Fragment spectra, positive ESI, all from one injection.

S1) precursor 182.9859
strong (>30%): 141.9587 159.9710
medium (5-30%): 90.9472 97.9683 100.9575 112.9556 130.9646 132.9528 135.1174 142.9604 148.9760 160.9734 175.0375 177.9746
Reads as inorganic or metal-containing ion. Estimated probability 0.80. tR 55 s.

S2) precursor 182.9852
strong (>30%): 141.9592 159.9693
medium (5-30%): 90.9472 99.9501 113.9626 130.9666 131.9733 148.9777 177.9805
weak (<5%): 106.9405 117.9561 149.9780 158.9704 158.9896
Reads as inorganic or metal-containing ion. Estimated probability 0.80. tR 24 s.

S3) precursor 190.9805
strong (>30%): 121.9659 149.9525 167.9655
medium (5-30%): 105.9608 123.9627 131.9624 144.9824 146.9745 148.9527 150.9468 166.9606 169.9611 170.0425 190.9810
Reads as inorganic or metal-containing ion. Estimated probability 0.80. tR 60 s.

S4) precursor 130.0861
strong (>30%): 84.0803 [C5H10N+ (CH2O2 lost)] 130.0864 [C6H12NO2+ (precursor)]
medium (5-30%): 83.0633 84.0417 85.0601
weak (<5%): 121.9611 125.9596
Ion C6H12NO2+, likely [M+H]+ of C6H11NO2; structure open. Likely class: Carboxylic acids and derivatives. This scan alone may not settle the call. Estimated probability 0.88. tR 18 s.
Possible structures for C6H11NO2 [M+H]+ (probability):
cycloleucine, NC1(C(=O)O)CCCC1 (26%)
4,4-dimethylazetidine-2-carboxylic acid, CC1(C)CC(C(=O)O)N1 (3%)
not listed (71%)

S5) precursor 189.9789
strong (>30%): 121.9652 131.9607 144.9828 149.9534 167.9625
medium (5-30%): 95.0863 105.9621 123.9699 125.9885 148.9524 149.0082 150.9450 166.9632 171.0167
Reads as inorganic or metal-containing ion. Estimated probability 0.80. tR 23 s.

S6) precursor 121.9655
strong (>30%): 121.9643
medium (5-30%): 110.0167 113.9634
Reads as inorganic or metal-containing ion. This scan alone may not settle the call. Estimated probability 0.75. tR 66 s.

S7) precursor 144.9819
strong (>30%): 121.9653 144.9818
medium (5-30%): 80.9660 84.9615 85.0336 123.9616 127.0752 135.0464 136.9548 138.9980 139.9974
Reads as inorganic or metal-containing ion. This scan alone may not settle the call. Estimated probability 0.78. tR 27 s.

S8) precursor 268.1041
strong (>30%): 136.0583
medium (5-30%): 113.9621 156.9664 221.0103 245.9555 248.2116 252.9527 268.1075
[M+H]+ of C10H13N5O4; probably Adenosine, Nc1ncnc2c1ncn2C1OC(CO)C(O)C1O or a near isomer. This scan alone may not settle the call. Estimated probability 0.71. tR 32 s.
Possible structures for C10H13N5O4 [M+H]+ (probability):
Adenosine, Nc1ncnc2c1ncn2C1OC(CO)C(O)C1O (44%)
not listed (56%)

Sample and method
Source: Citrus sinensis
MS platform: maXis 4G
Run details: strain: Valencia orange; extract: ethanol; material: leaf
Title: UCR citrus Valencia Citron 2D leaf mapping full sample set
